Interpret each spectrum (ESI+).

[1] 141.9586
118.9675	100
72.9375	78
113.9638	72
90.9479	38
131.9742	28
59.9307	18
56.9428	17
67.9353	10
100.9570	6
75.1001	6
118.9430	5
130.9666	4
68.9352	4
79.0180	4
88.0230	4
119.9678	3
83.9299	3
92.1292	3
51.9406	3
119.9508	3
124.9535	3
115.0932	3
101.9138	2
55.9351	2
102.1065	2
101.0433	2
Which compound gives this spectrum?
Reads as inorganic or metal-containing ion. Estimated probability 0.80. RT 5.9 min.

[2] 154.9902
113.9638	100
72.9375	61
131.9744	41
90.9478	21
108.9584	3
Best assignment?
Reads as inorganic or metal-containing ion. Estimated probability 0.80. RT 5.8 min.

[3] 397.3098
85.0286	100	C4H5O2+
397.3099	61	C27H41O2+ (precursor)
95.0860	9	C7H11+
145.1020	9	C11H13+
86.0318	9
135.1167	8	C10H15+
109.1012	7	C8H13+
218.2751	7
162.1797	7
216.0954	6
81.0700	6	C6H9+
64.0548	5
Which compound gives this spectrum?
The ion is C27H41O2+. A better scan would help confirm this. Estimated probability 0.96. RT 5.9 min.

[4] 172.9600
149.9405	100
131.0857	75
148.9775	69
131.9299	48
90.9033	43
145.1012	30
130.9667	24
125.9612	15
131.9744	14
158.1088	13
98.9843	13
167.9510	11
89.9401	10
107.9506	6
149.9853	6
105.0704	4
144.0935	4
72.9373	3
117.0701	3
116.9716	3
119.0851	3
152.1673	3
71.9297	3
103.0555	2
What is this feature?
Reads as inorganic or metal-containing ion. Estimated probability 0.80. RT 5.9 min.

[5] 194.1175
194.1176	100	C11H16NO2+ (precursor)
135.0441	65	C8H7O2+ loss of C3H9N
58.0656	20	C3H8N+
111.9684	7
175.1483	6
148.9773	5
129.9791	4
107.0489	4	C7H7O+ loss of C4H9NO
95.0856	2
130.9660	2
135.1166	2
119.0856	1
81.0699	1
133.1007	1
What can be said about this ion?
[M]+ of C11H16NO2; best candidate, uncertain: (4-carboxyphenyl)methyl-trimethylazanium, C[N+](C)(C)Cc1ccc(C(=O)O)cc1. Estimated probability 0.57. RT 6.0 min.
Structure candidates for C11H16NO2 [M]+, most likely first: (4-carboxyphenyl)methyl-trimethylazanium, C[N+](C)(C)Cc1ccc(C(=O)O)cc1, p=57%; (3-carboxyphenyl)methyl-trimethylazanium, C[N+](C)(C)Cc1cccc(C(=O)O)c1, p=6%; other, p=37%

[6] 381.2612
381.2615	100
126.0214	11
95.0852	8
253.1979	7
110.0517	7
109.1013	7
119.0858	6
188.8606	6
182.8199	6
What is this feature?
Best ion formula, uncertain: C20H38NaO5+. A better scan would help confirm this. RT 5.8 min.

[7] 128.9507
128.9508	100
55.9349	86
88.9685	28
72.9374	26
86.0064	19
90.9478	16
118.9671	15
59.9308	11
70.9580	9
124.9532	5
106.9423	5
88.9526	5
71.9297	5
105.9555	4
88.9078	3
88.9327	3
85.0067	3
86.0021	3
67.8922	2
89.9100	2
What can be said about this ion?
Reads as inorganic or metal-containing ion. Estimated probability 0.80. RT 5.9 min.

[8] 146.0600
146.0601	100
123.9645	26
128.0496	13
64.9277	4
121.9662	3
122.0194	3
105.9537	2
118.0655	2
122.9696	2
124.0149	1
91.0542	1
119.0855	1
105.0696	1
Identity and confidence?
Best ion formula, uncertain: C9H8NO+. RT 5.9 min.

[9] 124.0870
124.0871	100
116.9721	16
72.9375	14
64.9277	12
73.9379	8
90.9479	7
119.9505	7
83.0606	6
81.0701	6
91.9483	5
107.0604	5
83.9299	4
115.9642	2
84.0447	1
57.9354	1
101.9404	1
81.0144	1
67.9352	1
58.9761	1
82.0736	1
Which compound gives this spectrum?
Best ion formula, uncertain: C6H10N3+. RT 5.7 min.

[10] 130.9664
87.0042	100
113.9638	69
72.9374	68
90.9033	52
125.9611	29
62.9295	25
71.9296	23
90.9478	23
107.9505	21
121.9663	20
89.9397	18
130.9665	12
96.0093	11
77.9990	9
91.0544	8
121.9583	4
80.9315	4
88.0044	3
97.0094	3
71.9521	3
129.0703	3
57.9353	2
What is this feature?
Reads as inorganic or metal-containing ion. Estimated probability 0.80. RT 5.8 min.

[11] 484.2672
299.2579	100	C18H35O3+
88.0395	53	C3H6NO2+
106.0499	31	C3H8NO3+
155.0103	31	C3H8O5P+
379.2240	12	C18H36O6P+
81.0702	12	C6H9+
60.0450	9	C2H6NO+
98.9843	9	H4O4P+
57.0703	9	C4H9+
69.0703	9	C5H9+
123.1165	8	C9H15+
95.0856	5	C7H11+
109.1012	4	C8H13+
85.1014	4	C6H13+
312.2540	4	C18H34NO3+
71.0858	4
173.0214	4
300.2610	4
161.1324	3
97.1016	3
187.1476	3
83.0860	3
399.2428	2
232.1795	2
67.0548	2
141.0447	2
What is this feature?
A weak lead: LPS 15:0, C21H42NO9P, [M+H]+. Estimated probability 0.60. RT 5.7 min.

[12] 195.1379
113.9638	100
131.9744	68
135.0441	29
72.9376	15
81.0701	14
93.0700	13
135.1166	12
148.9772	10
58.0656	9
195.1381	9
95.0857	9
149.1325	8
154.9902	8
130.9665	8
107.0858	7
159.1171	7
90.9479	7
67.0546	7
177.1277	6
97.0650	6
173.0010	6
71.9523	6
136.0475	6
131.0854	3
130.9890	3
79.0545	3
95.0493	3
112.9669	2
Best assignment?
C12H19O2+; most likely C12H18O2 as [M+H]+. No structure assigned. Some main peaks are unassigned, so the spectrum may be mixed. RT 5.6 min.

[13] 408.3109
355.2635	100	C24H35O2+ loss of 2 H2O + NH3
337.2532	42	C24H33O+ loss of H9NO3
373.2740	34	C24H37O3+ loss of H2O + NH3
213.1636	11	C16H21+
243.2104	9	C18H27+
356.2668	8
319.2425	7	C24H31+ loss of H11NO4
107.0855	6	C8H11+
408.3121	6	C24H42NO4+ (precursor)
135.1170	6	C10H15+
95.0857	5	C7H11+
161.1328	5	C12H17+
145.1016	5	C11H13+
147.1166	5	C11H15+
159.1172	5	C12H15+
121.1008	4	C9H13+
75.0266	3
175.1485	3
81.0701	3
149.1328	3
133.1016	3
173.1326	3
223.1485	3
93.0698	2
157.1015	2
285.2204	2
338.2565	2
227.1800	2
Which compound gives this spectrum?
Tentatively 7alpha-hydroxy-3-oxo-5beta-cholan-24-oate, CC(CCC(=O)O)C1CCC2C3C(O)CC4CC(=O)CCC4(C)C3CCC12C or a related isomer (C24H38O4, [M+NH4]+). Class: Steroids and steroid derivatives. Estimated probability 0.68. RT 5.8 min.
Structure candidates for C24H38O4 [M+NH4]+, most likely first: Apocholic acid, CC(CCC(=O)O)C1CCC2=C3CCC4CC(O)CCC4(C)C3CC(O)C21C, p=30%; 7alpha-hydroxy-3-oxo-5beta-cholan-24-oate, CC(CCC(=O)O)C1CCC2C3C(O)CC4CC(=O)CCC4(C)C3CCC12C, p=12%; other, p=58%

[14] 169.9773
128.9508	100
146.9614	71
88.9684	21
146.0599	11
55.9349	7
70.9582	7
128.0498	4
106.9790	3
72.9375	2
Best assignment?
Reads as inorganic or metal-containing ion. Estimated probability 0.80. RT 5.9 min.

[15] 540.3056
104.1070	100	C5H14NO+
481.2326	32	C23H39NaO7P+ loss of C3H9N
86.0963	12	C5H12N+
146.9815	8	C2H5NaO4P+
95.0858	8	C7H11+
179.8933	6
237.1540	6
Best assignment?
C26H48NNaO7P+; most likely C26H48NO7P as [M+Na]+. No structure assigned. Class: Glycerophospholipids. Estimated probability 0.97. RT 5.7 min.

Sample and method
Organism: Mus musculus
Acquired on: Q Exactive
Study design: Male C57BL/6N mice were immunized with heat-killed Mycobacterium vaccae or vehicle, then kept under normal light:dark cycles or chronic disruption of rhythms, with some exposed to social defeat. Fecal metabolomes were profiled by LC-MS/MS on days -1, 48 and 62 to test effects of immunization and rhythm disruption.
Run details: treatment: heat-killed Mycobacterium vaccae immunization (vs vehicle); material: feces; time: day -1; method: C18 reverse phase, positive mode, Q Exactive; setting: chronic disruption of rhythms; latitude and longitude as deposited: 40.10 N, 107.25 W; strain: C57BL/6N; social defeat: SD
Study: ONR Primary - Stool
